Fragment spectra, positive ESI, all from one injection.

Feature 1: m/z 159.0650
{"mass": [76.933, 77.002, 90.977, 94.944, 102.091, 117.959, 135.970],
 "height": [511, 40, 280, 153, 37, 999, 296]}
Reads as inorganic or metal-containing ion. Retention time: 492 s.

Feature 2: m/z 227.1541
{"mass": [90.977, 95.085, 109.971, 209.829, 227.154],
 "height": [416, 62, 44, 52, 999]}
Best ion formula, uncertain: C15H19N2+. Retention time: 494 s.

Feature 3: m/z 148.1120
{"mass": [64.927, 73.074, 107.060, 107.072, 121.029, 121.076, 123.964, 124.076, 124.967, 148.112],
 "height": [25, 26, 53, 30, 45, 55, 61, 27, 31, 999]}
Best ion formula, uncertain: C10H14N+. This scan alone may not settle the call. Retention time: 496 s.

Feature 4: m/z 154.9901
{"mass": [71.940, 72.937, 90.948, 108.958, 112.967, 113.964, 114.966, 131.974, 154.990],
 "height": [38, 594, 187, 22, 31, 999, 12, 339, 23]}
Reads as inorganic or metal-containing ion. Retention time: 496 s.

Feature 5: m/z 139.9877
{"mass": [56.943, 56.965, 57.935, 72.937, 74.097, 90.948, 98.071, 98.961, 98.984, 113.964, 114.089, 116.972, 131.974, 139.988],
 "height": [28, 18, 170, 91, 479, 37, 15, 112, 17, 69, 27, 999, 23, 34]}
Reads as inorganic or metal-containing ion. This scan alone may not settle the call. Retention time: 496 s.

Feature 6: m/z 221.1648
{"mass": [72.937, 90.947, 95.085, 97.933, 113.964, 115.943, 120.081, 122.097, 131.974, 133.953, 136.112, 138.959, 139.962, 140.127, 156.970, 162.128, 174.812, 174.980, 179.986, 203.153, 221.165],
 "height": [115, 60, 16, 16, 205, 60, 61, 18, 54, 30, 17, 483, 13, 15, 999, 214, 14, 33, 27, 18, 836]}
Reads as inorganic or metal-containing ion. Retention time: 496 s.

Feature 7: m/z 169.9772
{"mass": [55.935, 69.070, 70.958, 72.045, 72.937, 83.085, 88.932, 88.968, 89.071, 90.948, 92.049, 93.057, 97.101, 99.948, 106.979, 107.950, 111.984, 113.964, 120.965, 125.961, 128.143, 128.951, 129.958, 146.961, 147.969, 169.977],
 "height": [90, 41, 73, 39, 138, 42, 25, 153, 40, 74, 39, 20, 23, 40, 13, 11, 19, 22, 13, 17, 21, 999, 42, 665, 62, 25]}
Reads as inorganic or metal-containing ion. Retention time: 497 s.

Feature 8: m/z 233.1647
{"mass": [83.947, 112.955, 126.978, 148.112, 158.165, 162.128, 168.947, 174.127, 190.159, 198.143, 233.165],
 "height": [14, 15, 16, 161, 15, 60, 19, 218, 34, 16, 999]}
C14H21N2O+; most likely C14H20N2O as [M+H]+. No structure assigned. Retention time: 501 s.
Peaks:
- 233.165 C14H21N2O+ (precursor)
- 190.159 C13H20N+
- 174.127 C12H16N+
- 162.128 C11H16N+
- 148.112 C10H14N+

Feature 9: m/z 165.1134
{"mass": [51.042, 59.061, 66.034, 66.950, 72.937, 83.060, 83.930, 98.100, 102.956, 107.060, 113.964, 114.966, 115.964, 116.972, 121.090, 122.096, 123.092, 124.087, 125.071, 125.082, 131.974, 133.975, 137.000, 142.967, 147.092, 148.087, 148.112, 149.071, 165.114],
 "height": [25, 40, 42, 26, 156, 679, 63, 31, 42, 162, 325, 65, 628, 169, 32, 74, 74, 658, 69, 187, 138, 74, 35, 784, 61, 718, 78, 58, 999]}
Best ion formula, uncertain: C8H13N4+. Retention time: 502 s.
Peaks:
- 165.114 C8H13N4+ (precursor)
- 148.087 C8H10N3+
- 125.082 C5H9N4+
- 124.087 C6H10N3+
- 123.092 C7H11N2+
- 107.060 C6H7N2+
- 83.060 C4H7N2+
- 66.034 C4H4N+
- 59.061 C2H7N2+

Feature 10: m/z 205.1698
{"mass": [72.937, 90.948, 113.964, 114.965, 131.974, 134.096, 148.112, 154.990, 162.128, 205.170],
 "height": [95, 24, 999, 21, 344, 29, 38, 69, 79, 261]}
Best ion formula, uncertain: C13H21N2+. The call may need more than this one scan. Much of the strong signal is not assigned to this ion. Retention time: 502 s.

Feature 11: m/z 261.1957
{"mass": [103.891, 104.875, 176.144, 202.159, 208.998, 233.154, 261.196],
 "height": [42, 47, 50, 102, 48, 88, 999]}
Best ion formula, uncertain: C16H25N2O+. Retention time: 503 s.

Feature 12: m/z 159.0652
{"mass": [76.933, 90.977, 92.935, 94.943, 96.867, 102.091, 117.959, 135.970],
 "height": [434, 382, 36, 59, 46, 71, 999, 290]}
Reads as inorganic or metal-containing ion. Retention time: 503 s.

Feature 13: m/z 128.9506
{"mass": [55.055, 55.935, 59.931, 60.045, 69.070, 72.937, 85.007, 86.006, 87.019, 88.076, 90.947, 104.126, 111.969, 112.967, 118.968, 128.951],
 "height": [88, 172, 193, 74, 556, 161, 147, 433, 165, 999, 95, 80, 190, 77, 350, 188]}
Reads as inorganic or metal-containing ion. This scan alone may not settle the call. Retention time: 504 s.

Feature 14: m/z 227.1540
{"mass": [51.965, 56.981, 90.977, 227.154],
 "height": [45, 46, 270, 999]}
Best ion formula, uncertain: C15H19N2+. Retention time: 506 s.

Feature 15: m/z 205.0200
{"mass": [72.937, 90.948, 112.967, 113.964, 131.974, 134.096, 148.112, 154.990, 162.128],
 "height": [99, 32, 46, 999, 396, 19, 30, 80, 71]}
Reads as inorganic or metal-containing ion. Retention time: 508 s.

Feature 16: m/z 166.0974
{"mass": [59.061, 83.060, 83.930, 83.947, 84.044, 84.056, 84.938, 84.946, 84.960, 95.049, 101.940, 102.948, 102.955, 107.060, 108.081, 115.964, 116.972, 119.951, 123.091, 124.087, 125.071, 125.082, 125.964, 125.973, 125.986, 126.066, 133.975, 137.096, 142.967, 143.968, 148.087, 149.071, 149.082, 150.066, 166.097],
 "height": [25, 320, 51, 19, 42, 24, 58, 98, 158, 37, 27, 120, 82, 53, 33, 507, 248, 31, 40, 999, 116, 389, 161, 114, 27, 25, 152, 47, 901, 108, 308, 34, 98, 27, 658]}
C8H12N3O+; most likely C8H11N3O as [M+H]+. No structure assigned. Retention time: 508 s.

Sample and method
Sample origin: Rattus
Mass spectrometer: Q Exactive
Preparation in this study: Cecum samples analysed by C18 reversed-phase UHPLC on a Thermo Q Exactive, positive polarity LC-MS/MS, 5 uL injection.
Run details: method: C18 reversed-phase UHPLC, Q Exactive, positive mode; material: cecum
Title: SEED - Rat Cecum
